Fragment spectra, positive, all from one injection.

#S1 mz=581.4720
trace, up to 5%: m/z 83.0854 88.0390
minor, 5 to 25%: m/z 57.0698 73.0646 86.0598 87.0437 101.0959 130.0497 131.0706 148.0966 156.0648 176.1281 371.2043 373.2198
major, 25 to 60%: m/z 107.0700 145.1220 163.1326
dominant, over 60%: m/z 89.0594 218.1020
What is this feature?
Best ion formula, uncertain: C30H65N2O8+. This ion alone may not settle the call. Estimated probability 0.72. Retention 1264 s.

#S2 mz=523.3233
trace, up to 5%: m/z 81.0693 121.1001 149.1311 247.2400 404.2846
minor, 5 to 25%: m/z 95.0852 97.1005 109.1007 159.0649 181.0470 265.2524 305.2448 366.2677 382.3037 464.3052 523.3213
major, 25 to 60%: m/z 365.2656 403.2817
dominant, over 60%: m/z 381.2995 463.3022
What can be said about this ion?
Neutral losses: C2H4O2 to 463.3022. Fragment formulas: 463.3022 C25H44NaO6+, 403.2817 C23H40NaO4+, 381.2995 C23H41O4+, 365.2656 C20H38NaO4+. Ion C27H48NaO8+, likely [M+Na]+ of C27H48O8; structure open. Estimated probability 0.97. Retention 1284 s.
Candidates for C27H48O8 [M+Na]+, with the chance of each: 2,3-diacetyloxypropyl 12-acetyloxyoctadecanoate, CCCCCCC(CCCCCCCCCCC(=O)OCC(COC(C)=O)OC(C)=O)OC(C)=O 0.30 | 1,3-diacetyloxypropan-2-yl 12-acetyloxyoctadecanoate, CCCCCCC(CCCCCCCCCCC(=O)OC(COC(C)=O)COC(C)=O)OC(C)=O 0.13 | CCCCCCCC(CCCCCCCCCC(=O)OCC(COC(C)=O)OC(C)=O)OC(C)=O 0.10 | 2,3-diacetyloxypropyl 10-acetyloxyoctadecanoate, CCCCCCCCC(CCCCCCCCC(=O)OCC(COC(C)=O)OC(C)=O)OC(C)=O 0.05 | 2,3-diacetyloxypropyl 3-acetyloxyoctadecanoate, CCCCCCCCCCCCCCCC(CC(=O)OCC(COC(C)=O)OC(C)=O)OC(C)=O 0.04 | something else 0.38

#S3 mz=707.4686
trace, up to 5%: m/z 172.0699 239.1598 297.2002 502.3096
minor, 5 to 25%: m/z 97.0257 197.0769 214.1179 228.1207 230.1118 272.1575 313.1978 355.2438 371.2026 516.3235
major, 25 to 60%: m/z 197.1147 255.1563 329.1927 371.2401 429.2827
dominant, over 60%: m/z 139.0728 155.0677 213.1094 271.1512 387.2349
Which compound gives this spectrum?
Best ion formula, uncertain: C35H72KO11+. This ion alone may not settle the call. Much of the strong signal is not assigned to this ion. Retention 1271 s.

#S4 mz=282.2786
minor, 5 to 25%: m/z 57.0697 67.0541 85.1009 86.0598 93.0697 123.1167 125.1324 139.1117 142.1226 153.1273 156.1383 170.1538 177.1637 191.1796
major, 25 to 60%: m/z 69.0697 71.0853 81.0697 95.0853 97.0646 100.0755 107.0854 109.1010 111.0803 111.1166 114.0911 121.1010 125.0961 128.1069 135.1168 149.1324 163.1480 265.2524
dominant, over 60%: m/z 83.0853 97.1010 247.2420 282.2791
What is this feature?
Neutral losses: NH3 to 265.2524, H2O + NH3 to 247.2420. Tentatively the lipid FA 18:1 amide (C18H35NO, [M+H]+). Estimated probability 0.52. Retention 1239 s.

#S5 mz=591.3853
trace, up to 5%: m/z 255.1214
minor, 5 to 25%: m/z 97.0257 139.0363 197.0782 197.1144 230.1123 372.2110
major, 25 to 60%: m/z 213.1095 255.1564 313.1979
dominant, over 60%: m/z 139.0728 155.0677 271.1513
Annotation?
Formula candidates: C32H56NaO8+ 0.31. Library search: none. Retention 1238 s.

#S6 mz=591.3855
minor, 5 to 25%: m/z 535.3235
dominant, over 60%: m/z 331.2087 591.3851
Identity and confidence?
Neutral losses: C4H8 to 535.3235. Ion C32H56NaO8+, likely [M+Na]+ of C32H56O8; structure open. Estimated probability 0.78. Retention 1262 s.

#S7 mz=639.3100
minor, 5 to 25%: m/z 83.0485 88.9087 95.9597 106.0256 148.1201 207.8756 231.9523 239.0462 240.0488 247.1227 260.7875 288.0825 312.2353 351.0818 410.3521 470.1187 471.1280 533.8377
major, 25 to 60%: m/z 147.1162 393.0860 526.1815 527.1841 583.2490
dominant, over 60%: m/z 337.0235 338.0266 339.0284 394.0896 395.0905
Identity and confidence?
Fragments with one fitting formula: 147.1162 C11H15+, 83.0485 C5H7O+. No confident formula. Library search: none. Retention 1253 s.

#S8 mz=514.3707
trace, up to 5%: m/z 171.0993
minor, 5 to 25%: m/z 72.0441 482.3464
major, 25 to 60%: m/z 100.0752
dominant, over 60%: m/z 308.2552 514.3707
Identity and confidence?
Ion C26H53NNaO7+, likely [M+Na]+ of C26H53NO7; structure open. A better scan would help confirm this. Estimated probability 0.81. Retention 1260 s.

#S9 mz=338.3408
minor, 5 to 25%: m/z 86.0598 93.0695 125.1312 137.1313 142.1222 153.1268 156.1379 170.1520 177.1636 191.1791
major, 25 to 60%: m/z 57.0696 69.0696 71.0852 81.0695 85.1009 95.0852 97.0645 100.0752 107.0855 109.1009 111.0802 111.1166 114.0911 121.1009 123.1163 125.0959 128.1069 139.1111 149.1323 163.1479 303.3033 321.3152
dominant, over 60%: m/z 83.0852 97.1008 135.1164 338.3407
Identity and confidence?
Neutral losses: H2O + NH3 to 303.3033. Assigned ions: 135.1164 C10H15+, 97.1008 C7H13+, 95.0852 C7H11+, 83.0852 C6H11+. Ion C22H44NO+, likely [M+H]+ of C22H43NO; structure open. Class: Fatty Acyls. Estimated probability 0.97. Retention 1273 s.

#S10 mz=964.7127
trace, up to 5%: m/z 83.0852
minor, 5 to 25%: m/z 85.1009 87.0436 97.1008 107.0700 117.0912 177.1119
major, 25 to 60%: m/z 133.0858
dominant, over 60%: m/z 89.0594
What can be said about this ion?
Tentatively CCCCCCCCCCCCCCCCOCCOCCOCCOCCOCCOCCOCCOCCOCCOCCOCCOCCOCCOCCOCCOCCO or a related isomer (C48H98O17, [M+NH4]+). Class: Organooxygen compounds. Estimated probability 0.61. Retention 1283 s.
Candidates for C48H98O17 [M+NH4]+, with the chance of each: CCCCCCCCCCCCCCCCOCCOCCOCCOCCOCCOCCOCCOCCOCCOCCOCCOCCOCCOCCOCCOCCO 0.61 | something else 0.39

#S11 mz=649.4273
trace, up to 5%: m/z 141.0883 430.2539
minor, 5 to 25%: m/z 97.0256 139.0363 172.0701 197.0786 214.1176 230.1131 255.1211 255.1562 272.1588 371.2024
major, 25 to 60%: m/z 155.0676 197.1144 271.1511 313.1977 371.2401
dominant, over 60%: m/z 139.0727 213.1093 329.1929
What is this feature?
Best ion formula, uncertain: C35H62NaO9+. Estimated probability 0.53. Retention 1255 s.

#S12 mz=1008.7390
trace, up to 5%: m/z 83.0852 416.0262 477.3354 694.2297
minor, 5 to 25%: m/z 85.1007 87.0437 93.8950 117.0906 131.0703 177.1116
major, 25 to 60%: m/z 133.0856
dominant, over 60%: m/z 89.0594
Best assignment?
Tentatively CCCCCCCCCCCCCCCCOCCOCCOCCOCCOCCOCCOCCOCCOCCOCCOCCOCCOCCOCCOCCOCCOCCO or a related isomer (C50H102O18, [M+NH4]+). Estimated probability 0.53. Retention 1281 s.
Candidates for C50H102O18 [M+NH4]+, with the chance of each: CCCCCCCCCCCCCCCCOCCOCCOCCOCCOCCOCCOCCOCCOCCOCCOCCOCCOCCOCCOCCOCCOCCO 0.53 | something else 0.47

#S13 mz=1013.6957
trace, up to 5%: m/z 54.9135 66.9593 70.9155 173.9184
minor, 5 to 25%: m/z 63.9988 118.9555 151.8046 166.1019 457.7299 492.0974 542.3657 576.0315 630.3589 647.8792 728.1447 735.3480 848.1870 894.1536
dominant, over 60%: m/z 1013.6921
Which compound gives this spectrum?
Best ion formula, uncertain: C50H102NaO18+. This ion alone may not settle the call. Retention 1282 s.

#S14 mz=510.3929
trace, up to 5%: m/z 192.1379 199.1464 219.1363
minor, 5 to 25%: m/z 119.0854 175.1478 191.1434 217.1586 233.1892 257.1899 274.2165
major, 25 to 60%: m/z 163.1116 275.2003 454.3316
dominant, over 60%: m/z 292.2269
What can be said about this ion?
Ion C33H52NO3+, likely [M+H]+ of C33H51NO3; structure open. Estimated probability 0.82. Retention 1276 s.

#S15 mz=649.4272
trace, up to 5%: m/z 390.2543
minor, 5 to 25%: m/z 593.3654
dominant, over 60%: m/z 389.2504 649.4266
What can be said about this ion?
Neutral losses: C4H8 to 593.3654. Best ion formula, uncertain: C35H62NaO9+. Estimated probability 0.54. Retention 1277 s.

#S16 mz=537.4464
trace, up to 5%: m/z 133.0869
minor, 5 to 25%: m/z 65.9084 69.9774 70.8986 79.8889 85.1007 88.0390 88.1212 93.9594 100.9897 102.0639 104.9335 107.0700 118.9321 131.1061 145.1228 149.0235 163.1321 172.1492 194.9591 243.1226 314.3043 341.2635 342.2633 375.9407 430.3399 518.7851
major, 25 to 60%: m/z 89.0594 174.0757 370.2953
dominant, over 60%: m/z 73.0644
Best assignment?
Best ion formula, uncertain: C28H61N2O7+. This ion alone may not settle the call. Estimated probability 0.54. Retention 1269 s.

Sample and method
Source given for the study: environmental samples
Acquired on: Q Exactive
Preparation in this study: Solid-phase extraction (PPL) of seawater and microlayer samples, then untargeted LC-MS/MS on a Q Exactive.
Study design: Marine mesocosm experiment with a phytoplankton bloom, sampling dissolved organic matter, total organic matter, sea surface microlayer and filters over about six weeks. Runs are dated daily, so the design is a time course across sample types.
Extract: solid-phase extraction (PPL)
Material: filter
Setting: seaspray mesocosm
Project: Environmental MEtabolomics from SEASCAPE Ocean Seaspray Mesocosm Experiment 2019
